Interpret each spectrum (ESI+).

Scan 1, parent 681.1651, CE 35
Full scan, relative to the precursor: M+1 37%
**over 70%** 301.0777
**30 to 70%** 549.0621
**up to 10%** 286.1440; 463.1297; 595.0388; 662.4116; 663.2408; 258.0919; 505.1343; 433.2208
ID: Formula candidates: C24H34N4O17P+ 0.10. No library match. Elutes at 3656 s.

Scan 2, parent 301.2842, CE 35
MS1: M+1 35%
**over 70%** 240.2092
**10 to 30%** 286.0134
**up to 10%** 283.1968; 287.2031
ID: Best ion formula, uncertain: C17H37N2O2+. This scan alone may not settle the call. Estimated probability 0.83. Elutes at 3677 s.
Candidates for C17H36N2O2 [M+H]+, with the chance of each: lauramidopropyl dimethylamine oxide, CCCCCCCCCCCC(=O)NCCC[N+](C)(C)[O-], p=25% | not listed, p=75%

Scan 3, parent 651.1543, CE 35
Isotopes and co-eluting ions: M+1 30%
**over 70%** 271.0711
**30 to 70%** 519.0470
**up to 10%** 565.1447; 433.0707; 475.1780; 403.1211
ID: Formula candidates: C23H32N4O16P+ 0.11. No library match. Elutes at 3696 s.

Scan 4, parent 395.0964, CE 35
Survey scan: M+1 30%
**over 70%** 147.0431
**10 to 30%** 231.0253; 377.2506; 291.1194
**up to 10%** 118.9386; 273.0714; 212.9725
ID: Formula candidates: C12H20N4O9P+ 0.39. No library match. Elutes at 3698 s.

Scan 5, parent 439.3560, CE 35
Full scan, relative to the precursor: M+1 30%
**over 70%** 191.1804 [C14H23+]
**30 to 70%** 203.1496
**10 to 30%** 393.3971; 421.3021; 217.2170 [C13H29O2+]; 249.1675; 201.1151
**up to 10%** 247.1604; 261.0468; 315.1500; 245.2349; 135.0722; 301.2892 [C22H37+]; 231.2228; 205.2092; 159.1057; 177.0677; 147.0234; 189.1294; 379.1545; 175.1438; 287.2822
ID: Best ion formula, uncertain: C30H47O2+. Estimated probability 0.59. Elutes at 3704 s.

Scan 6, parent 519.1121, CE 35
**over 70%** 271.0296 [C7H11O11+]
**10 to 30%** 433.0905
**up to 10%** 475.1696; 501.0174
ID: Best ion formula, uncertain: C24H23O13+. This scan alone may not settle the call. Estimated probability 0.71. The spectrum may be mixed. Elutes at 3705 s.
Candidates, with the chance of each: Pelargonidin 3-O-(6-O-malonyl-glucoside), O=C(O)CC(=O)OCC1OC(Oc2cc3c(O)cc(O)cc3[o+]c2-c2ccc(O)cc2)C(O)C(O)C1O as [M]+, p=5% | Malonylgenistin, O=C(O)CC(=O)OCC1OC(Oc2cc(O)c3c(=O)c(-c4ccc(O)cc4)coc3c2)C(O)C(O)C1O as [M+H]+, p=5% | O=C(O)CC(=O)OCC1OC(Oc2cc(O)c3c(=O)cc(-c4ccc(O)cc4)oc3c2)C(O)C(O)C1O as [M+H]+, p=4% | not listed, p=86%

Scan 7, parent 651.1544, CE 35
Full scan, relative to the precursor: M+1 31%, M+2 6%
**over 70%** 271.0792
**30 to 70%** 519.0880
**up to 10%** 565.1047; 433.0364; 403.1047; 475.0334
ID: Formula candidates: C23H32N4O16P+ 0.14. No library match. Elutes at 3730 s.

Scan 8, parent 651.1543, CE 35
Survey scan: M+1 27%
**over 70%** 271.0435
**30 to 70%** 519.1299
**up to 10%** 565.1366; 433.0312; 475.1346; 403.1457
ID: Formula candidates: C23H32N4O16P+ 0.16. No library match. Elutes at 3804 s.

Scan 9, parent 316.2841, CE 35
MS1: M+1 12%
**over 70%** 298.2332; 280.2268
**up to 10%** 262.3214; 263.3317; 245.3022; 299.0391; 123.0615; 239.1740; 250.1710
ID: Best ion formula, uncertain: C18H38NO3+. This scan alone may not settle the call. Some main peaks are unassigned, so the spectrum may be mixed. Elutes at 3813 s.

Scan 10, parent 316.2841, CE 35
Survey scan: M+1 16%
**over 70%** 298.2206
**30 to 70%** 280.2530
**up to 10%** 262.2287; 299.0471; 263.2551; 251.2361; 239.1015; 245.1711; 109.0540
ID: Best ion formula, uncertain: C18H38NO3+. This scan alone may not settle the call. Some main peaks are unassigned, so the spectrum may be mixed. Elutes at 3853 s.

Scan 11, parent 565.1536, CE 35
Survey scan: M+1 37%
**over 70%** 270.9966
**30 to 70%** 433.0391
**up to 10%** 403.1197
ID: Formula candidates: C20H30N4O13P+ 0.12. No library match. Elutes at 3872 s.

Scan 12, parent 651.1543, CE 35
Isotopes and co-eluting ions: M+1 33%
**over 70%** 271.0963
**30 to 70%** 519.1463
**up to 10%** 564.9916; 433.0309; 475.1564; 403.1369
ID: Formula candidates: C22H36O20P+ 0.21; C23H32N4O16P+ 0.15. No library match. Elutes at 3874 s.

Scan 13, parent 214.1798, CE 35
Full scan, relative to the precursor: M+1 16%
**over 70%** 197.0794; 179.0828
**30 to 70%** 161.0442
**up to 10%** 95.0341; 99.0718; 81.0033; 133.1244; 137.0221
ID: Best ion formula, uncertain: C12H24NO2+. This scan alone may not settle the call. Some main peaks are unassigned, so the spectrum may be mixed. Elutes at 3893 s.

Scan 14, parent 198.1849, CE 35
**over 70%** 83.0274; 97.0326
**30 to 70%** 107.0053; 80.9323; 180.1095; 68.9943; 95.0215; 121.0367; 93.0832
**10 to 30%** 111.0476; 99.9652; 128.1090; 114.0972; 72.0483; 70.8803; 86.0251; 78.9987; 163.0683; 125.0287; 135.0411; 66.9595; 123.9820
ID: Best ion formula, uncertain: C12H24NO+. Some main peaks are unassigned, so the spectrum may be mixed. Elutes at 3896 s.

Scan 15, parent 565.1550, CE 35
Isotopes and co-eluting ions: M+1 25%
**over 70%** 271.0606 [C15H11O5+]
**30 to 70%** 433.0999
**up to 10%** 403.1621; 546.6288; 529.1449
ID: Best ion formula, uncertain: C26H29O14+. Estimated probability 0.82. Elutes at 3940 s.
Candidates for C26H28O14 [M+H]+, with the chance of each: Apiin, O=c1cc(-c2ccc(O)cc2)oc2cc(OC3OC(CO)C(O)C(O)C3OC3OCC(O)(CO)C3O)cc(O)c12, p=30% | not listed, p=70%

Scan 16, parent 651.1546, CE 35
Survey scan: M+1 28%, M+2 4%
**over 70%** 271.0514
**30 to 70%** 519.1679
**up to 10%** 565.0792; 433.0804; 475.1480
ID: Formula candidates: C23H32N4O16P+ 0.09. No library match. Elutes at 3946 s.

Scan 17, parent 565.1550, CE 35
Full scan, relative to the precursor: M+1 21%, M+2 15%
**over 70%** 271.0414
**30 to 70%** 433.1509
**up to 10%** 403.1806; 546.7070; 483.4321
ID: Best ion formula, uncertain: C26H29O14+. This scan alone may not settle the call. Elutes at 3975 s.

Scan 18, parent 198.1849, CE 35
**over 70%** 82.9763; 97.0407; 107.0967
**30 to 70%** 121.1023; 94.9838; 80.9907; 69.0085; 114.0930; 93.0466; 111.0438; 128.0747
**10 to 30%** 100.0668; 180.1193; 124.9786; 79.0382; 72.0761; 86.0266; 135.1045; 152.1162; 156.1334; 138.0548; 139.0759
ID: No confident formula. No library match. Elutes at 3989 s.

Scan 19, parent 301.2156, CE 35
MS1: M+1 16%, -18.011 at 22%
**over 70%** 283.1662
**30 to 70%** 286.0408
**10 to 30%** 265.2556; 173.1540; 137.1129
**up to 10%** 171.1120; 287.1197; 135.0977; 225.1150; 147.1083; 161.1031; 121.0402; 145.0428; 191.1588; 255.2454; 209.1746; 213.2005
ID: Best ion formula, uncertain: C20H29O2+. This scan alone may not settle the call. Some main peaks are unassigned, so the spectrum may be mixed. Elutes at 4003 s.

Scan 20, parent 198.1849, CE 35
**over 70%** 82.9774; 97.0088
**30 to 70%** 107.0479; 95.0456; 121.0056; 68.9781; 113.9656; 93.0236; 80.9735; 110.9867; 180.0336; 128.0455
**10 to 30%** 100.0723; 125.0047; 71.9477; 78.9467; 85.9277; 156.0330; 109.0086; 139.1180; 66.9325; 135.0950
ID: Best ion formula, uncertain: C12H24NO+. Some main peaks are unassigned, so the spectrum may be mixed. Elutes at 4019 s.

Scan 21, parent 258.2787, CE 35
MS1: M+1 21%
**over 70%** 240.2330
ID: Composition C16H36NO+; not identified further. This scan alone may not settle the call. Some main peaks are unassigned, so the spectrum may be mixed. Elutes at 4040 s.

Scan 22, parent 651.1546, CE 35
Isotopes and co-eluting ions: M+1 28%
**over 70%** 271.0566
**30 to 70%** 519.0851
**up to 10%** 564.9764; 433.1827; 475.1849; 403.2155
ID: Formula candidates: C23H32N4O16P+ 0.17. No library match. Elutes at 4049 s.

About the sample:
Listed for the study as a whole: Petroselinum crispum, blank sample
MS platform: LTQ-FT (Thermo Fisher Scientific)
This injection: cultivar: Paramount; treatment: greenhouse grown; tissue: shoot
Project: LC-MS analysis of parsley
